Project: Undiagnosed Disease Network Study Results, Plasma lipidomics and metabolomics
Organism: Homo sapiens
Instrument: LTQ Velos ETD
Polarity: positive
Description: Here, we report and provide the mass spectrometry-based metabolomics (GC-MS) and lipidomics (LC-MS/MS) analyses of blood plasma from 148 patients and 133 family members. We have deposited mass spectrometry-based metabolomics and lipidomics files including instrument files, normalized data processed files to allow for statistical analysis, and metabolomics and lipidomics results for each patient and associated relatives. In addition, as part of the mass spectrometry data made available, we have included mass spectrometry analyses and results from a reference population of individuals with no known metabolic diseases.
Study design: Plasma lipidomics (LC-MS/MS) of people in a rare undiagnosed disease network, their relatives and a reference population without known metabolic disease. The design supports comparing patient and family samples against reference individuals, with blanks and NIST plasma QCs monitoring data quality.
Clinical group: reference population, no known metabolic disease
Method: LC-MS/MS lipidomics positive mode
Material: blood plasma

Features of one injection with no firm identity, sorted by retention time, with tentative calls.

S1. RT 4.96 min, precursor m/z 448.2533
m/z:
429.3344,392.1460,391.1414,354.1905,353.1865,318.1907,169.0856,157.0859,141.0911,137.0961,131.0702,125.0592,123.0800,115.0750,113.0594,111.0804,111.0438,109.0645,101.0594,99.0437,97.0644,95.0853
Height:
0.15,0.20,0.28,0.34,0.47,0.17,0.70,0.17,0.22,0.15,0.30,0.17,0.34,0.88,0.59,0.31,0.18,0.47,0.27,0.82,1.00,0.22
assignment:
-,-,-,C18H28NO6+,-,C15H28NO6+,C9H13O3+,C8H13O3+,C8H13O2+,C9H13O+,C6H11O3+,C7H9O2+,C8H11O+,C6H11O2+,C6H9O2+,C7H11O+,C6H7O2+,C7H9O+,C5H9O2+,C5H7O2+,C6H9O+,C7H11+
-> Tentative composition C21H38NO9+.

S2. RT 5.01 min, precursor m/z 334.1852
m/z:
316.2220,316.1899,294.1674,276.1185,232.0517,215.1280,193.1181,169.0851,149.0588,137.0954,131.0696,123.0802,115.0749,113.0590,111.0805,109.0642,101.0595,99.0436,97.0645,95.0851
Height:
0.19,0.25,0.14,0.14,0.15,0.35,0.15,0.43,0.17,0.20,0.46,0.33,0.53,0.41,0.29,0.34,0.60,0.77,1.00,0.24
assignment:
-,-,-,-,-,C11H19O4+,-,C9H13O3+,C9H9O2+,C9H13O+,C6H11O3+,C8H11O+,C6H11O2+,C6H9O2+,C7H11O+,C7H9O+,C5H9O2+,C5H7O2+,C6H9O+,C7H11+
-> C15H28NO7+; most likely C15H24O7 as [M+NH4]+. No structure assigned. A better scan would help confirm this.

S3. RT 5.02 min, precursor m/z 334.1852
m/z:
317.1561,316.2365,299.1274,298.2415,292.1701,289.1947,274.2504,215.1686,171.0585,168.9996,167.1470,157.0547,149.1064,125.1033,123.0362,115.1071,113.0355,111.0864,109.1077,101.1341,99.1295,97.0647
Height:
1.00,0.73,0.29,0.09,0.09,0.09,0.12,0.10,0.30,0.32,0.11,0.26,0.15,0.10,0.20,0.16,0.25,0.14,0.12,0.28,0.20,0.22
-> Ion formula C15H28NO7+; adduct and structure open. A better scan would help confirm this. Much of the strong signal is not assigned to this ion.

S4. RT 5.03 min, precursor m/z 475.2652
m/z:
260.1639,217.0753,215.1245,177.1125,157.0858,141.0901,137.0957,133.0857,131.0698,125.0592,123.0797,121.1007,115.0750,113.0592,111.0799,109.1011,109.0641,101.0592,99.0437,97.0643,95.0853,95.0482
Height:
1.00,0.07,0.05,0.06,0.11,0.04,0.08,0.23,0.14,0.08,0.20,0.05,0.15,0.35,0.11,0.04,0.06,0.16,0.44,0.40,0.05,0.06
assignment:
-,-,C9H20NaO4+,-,C8H13O3+,C8H13O2+,C9H13O+,-,C6H11O3+,C7H9O2+,C8H11O+,C9H13+,C6H11O2+,C6H9O2+,C7H11O+,-,C7H9O+,C5H9O2+,C5H7O2+,C6H9O+,C7H11+,C6H7O+
-> Tentative composition C25H40NaO7+. A better scan would help confirm this.

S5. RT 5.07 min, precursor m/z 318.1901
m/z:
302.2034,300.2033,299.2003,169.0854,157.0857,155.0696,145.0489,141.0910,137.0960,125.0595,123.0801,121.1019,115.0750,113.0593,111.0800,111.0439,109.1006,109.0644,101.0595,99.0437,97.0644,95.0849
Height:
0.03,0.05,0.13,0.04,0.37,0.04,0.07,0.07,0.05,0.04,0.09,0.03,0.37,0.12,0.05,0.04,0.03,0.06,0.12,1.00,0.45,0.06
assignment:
-,-,-,C9H13O3+,C8H13O3+,-,C6H9O4+,C8H13O2+,C9H13O+,C7H9O2+,C8H11O+,-,C6H11O2+,C6H9O2+,C7H11O+,C6H7O2+,-,C7H9O+,C5H9O2+,C5H7O2+,C6H9O+,C7H11+
-> C15H28NO6+; most likely C15H24O6 as [M+NH4]+. No structure assigned.
Chance of each structure for C15H24O6 [M+NH4]+: CC=COC1C(C2COC(C)(C)O2)OC2OC(C)(C)OC21: 11%; other: 89%

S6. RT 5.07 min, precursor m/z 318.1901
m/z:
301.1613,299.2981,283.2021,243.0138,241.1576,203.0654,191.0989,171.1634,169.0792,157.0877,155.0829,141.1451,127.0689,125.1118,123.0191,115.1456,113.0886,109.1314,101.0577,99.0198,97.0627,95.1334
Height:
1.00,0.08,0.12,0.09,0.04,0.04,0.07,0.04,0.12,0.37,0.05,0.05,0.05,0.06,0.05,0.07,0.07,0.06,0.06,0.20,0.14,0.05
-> Tentative composition C15H28NO6+. A better scan would help confirm this.

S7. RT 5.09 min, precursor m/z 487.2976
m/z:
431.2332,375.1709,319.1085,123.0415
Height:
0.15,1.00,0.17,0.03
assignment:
C25H36O4P+,C21H28O4P+,C17H20O4P+,-
-> Tentatively CC(C)(C)c1cc2c(c(C(C)(C)C)c1)OP(=O)(O)Oc1c(cc(C(C)(C)C)cc1C(C)(C)C)C2 (C29H43O4P, [M+H]+). Class: Organic phosphoric acids and derivatives.
Chance of each structure for C29H43O4P [M+H]+: CC(C)(C)c1cc2c(c(C(C)(C)C)c1)OP(=O)(O)Oc1c(cc(C(C)(C)C)cc1C(C)(C)C)C2: 52%; CC(C)(C)c1ccc2c(C(C)(C)C)c1Cc1c(C(C)(C)C)ccc(c1C(C)(C)C)OP(=O)(O)O2: 4%; COP1(=O)Oc2c(cc(C(C)(C)C)cc2C(C)(C)C)-c2cc(C(C)(C)C)cc(C(C)(C)C)c2O1: 4%; CC(C)(C)c1cc2c(c(C(C)(C)C)c1)Cc1c(cc(C(C)(C)C)cc1C(C)(C)C)OP(=O)(O)O2: 4%; other: 36%

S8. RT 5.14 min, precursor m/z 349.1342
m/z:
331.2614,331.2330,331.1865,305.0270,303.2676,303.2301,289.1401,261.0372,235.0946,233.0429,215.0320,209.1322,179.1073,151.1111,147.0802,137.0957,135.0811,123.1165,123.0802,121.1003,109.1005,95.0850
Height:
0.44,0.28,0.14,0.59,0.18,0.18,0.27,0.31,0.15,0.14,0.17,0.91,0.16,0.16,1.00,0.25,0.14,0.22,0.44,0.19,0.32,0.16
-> Tentative composition C22H22O2P+.

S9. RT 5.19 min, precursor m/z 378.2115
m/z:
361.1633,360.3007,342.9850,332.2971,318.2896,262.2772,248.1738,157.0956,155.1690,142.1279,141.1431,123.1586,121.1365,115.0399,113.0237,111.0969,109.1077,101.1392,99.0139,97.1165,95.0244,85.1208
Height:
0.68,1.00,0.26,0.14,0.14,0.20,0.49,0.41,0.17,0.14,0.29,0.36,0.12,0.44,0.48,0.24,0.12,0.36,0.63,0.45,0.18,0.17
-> Tentative composition C17H32NO8+. A better scan would help confirm this. Much of the strong signal is not assigned to this ion.

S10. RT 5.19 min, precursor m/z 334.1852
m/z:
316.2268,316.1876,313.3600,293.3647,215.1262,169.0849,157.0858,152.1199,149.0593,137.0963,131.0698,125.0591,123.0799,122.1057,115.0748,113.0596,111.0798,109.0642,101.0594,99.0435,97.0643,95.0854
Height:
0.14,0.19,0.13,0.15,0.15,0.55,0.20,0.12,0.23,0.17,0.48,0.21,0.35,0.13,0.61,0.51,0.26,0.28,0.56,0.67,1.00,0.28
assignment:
-,-,-,-,-,C9H13O3+,C8H13O3+,-,C9H9O2+,C9H13O+,C6H11O3+,C7H9O2+,C8H11O+,-,C6H11O2+,C6H9O2+,C7H11O+,C7H9O+,C5H9O2+,C5H7O2+,C6H9O+,C7H11+
-> C15H28NO7+; most likely C15H24O7 as [M+NH4]+. No structure assigned. A better scan would help confirm this.

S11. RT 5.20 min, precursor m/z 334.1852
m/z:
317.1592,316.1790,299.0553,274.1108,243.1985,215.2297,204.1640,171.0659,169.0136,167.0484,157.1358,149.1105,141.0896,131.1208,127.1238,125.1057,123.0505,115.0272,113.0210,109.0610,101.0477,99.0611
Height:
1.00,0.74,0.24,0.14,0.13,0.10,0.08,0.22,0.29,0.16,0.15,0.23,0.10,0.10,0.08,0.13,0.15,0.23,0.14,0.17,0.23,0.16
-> Ion formula C15H28NO7+; adduct and structure open. A better scan would help confirm this.

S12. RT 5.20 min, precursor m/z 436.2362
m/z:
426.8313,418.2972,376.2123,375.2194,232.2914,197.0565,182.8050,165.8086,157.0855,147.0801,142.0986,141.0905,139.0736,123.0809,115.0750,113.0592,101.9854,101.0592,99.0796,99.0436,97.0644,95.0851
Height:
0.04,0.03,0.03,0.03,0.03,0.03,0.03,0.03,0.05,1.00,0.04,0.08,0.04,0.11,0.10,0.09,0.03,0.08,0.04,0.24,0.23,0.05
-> Low-mass fragments fit 141.0905 C8H13O2+, 115.0750 C6H11O2+, 113.0592 C6H9O2+, 101.0592 C5H9O2+, 99.0436 C5H7O2+, 97.0644 C6H9O+, 95.0851 C7H11+. No formula scored well. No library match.

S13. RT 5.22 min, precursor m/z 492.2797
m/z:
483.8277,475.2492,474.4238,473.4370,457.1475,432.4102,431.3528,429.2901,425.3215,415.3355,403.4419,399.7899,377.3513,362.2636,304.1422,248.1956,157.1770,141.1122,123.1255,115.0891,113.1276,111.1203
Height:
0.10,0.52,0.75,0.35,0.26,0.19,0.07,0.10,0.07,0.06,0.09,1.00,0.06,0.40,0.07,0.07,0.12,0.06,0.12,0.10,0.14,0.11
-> Tentative composition C23H42NO10+. A better scan would help confirm this.

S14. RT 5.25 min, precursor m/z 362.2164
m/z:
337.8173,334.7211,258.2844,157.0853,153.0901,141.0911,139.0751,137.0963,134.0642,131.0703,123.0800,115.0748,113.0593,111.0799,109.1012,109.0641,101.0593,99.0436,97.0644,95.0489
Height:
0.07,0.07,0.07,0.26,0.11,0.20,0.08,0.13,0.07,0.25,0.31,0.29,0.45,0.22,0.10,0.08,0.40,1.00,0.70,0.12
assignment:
-,-,-,C8H13O3+,C9H13O2+,C8H13O2+,C8H11O2+,C9H13O+,-,C6H11O3+,C8H11O+,C6H11O2+,C6H9O2+,C7H11O+,C8H13+,C7H9O+,C5H9O2+,C5H7O2+,C6H9O+,C6H7O+
-> C17H32NO7+; most likely C17H28O7 as [M+NH4]+. No structure assigned.

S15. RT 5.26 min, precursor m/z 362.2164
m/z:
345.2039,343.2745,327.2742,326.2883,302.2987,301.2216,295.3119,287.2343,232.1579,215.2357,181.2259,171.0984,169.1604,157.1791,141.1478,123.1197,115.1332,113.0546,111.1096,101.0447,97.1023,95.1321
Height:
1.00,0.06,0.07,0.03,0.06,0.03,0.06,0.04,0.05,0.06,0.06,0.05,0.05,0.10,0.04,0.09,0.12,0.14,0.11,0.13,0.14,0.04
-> Ion formula C17H32NO7+; adduct and structure open. A better scan would help confirm this. Much of the strong signal is not assigned to this ion.

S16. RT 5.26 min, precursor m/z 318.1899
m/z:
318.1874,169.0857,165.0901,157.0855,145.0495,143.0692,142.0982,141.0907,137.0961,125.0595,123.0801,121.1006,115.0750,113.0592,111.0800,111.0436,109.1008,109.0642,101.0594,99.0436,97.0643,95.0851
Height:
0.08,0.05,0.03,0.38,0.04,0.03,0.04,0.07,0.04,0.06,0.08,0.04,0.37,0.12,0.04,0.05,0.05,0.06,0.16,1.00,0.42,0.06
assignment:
precursor,C9H13O3+,-,C8H13O3+,C6H9O4+,-,-,C8H13O2+,-,C7H9O2+,C8H11O+,C9H13+,C6H11O2+,C6H9O2+,-,C6H7O2+,C8H13+,C7H9O+,C5H9O2+,C5H7O2+,C6H9O+,C7H11+
-> C15H28NO6+; most likely C15H24O6 as [M+NH4]+. No structure assigned.
Chance of each structure for C15H24O6 [M+NH4]+: CC=COC1C(C2COC(C)(C)O2)OC2OC(C)(C)OC21: 11%; other: 89%

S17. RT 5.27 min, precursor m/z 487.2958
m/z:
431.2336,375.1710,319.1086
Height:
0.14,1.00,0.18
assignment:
C25H36O4P+,C21H28O4P+,C17H20O4P+
-> Tentatively CC(C)(C)c1cc2c(c(C(C)(C)C)c1)OP(=O)(O)Oc1c(cc(C(C)(C)C)cc1C(C)(C)C)C2 (C29H43O4P, [M+H]+). Class: Organic phosphoric acids and derivatives.
Chance of each structure for C29H43O4P [M+H]+: CC(C)(C)c1cc2c(c(C(C)(C)C)c1)OP(=O)(O)Oc1c(cc(C(C)(C)C)cc1C(C)(C)C)C2: 54%; CC(C)(C)c1ccc2c(C(C)(C)C)c1Cc1c(C(C)(C)C)ccc(c1C(C)(C)C)OP(=O)(O)O2: 4%; COP1(=O)Oc2c(cc(C(C)(C)C)cc2C(C)(C)C)-c2cc(C(C)(C)C)cc(C(C)(C)C)c2O1: 4%; CC(C)(C)c1cc2c(c(C(C)(C)C)c1)Cc1c(cc(C(C)(C)C)cc1C(C)(C)C)OP(=O)(O)O2: 4%; other: 34%

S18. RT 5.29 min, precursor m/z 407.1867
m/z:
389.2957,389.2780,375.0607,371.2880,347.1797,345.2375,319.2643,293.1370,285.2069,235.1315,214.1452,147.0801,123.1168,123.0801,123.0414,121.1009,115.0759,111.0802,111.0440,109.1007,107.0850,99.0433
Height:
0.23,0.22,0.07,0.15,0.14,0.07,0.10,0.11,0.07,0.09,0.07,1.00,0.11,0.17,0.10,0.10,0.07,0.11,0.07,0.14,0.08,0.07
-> Low-mass fragments fit 123.1168 C9H15+, 123.0801 C8H11O+, 121.1009 C9H13+, 111.0802 C7H11O+, 111.0440 C6H7O2+, 109.1007 C8H13+, 107.0850 C8H11+. No formula scored well. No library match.

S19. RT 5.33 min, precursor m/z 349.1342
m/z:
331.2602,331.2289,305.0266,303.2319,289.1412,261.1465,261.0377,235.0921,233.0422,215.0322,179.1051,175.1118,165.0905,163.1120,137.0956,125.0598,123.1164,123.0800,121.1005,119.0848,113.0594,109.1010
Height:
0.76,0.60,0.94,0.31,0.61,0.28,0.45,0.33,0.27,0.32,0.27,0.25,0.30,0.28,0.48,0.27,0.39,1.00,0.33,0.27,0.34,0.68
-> Low-mass fragments fit 137.0956 C9H13O+, 125.0598 C7H9O2+, 123.1164 C9H15+, 123.0800 C8H11O+, 121.1005 C9H13+, 119.0848 C9H11+, 113.0594 C6H9O2+, 109.1010 C8H13+. No formula scored well. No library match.

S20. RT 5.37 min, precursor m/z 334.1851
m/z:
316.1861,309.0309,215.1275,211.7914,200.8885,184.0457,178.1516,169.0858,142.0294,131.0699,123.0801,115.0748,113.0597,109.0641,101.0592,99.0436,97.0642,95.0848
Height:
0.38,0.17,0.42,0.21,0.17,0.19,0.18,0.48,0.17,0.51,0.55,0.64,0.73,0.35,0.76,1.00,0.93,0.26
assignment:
-,-,C11H19O4+,-,-,C4H10NO7+,-,C9H13O3+,-,C6H11O3+,C8H11O+,C6H11O2+,C6H9O2+,C7H9O+,C5H9O2+,C5H7O2+,C6H9O+,C7H11+
-> C15H28NO7+; most likely C15H24O7 as [M+NH4]+. No structure assigned. A better scan would help confirm this.

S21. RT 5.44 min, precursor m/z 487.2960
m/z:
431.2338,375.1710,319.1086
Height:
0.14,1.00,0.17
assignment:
C25H36O4P+,C21H28O4P+,C17H20O4P+
-> Tentatively CC(C)(C)c1cc2c(c(C(C)(C)C)c1)OP(=O)(O)Oc1c(cc(C(C)(C)C)cc1C(C)(C)C)C2 (C29H43O4P, [M+H]+). Class: Organic phosphoric acids and derivatives.
Chance of each structure for C29H43O4P [M+H]+: CC(C)(C)c1cc2c(c(C(C)(C)C)c1)OP(=O)(O)Oc1c(cc(C(C)(C)C)cc1C(C)(C)C)C2: 54%; CC(C)(C)c1ccc2c(C(C)(C)C)c1Cc1c(C(C)(C)C)ccc(c1C(C)(C)C)OP(=O)(O)O2: 4%; COP1(=O)Oc2c(cc(C(C)(C)C)cc2C(C)(C)C)-c2cc(C(C)(C)C)cc(C(C)(C)C)c2O1: 4%; CC(C)(C)c1cc2c(c(C(C)(C)C)c1)Cc1c(cc(C(C)(C)C)cc1C(C)(C)C)OP(=O)(O)O2: 4%; other: 34%

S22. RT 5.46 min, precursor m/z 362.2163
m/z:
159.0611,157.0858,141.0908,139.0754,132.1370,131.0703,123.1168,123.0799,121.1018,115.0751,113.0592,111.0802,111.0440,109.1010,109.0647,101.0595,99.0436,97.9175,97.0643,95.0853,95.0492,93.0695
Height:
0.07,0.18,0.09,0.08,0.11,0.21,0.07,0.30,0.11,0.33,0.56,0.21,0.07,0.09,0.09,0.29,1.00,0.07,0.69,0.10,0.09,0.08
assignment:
-,C8H13O3+,C8H13O2+,C8H11O2+,-,C6H11O3+,C9H15+,C8H11O+,C9H13+,C6H11O2+,C6H9O2+,C7H11O+,C6H7O2+,C8H13+,C7H9O+,C5H9O2+,C5H7O2+,-,C6H9O+,C7H11+,C6H7O+,C7H9+
-> C17H32NO7+; most likely C17H28O7 as [M+NH4]+. No structure assigned.
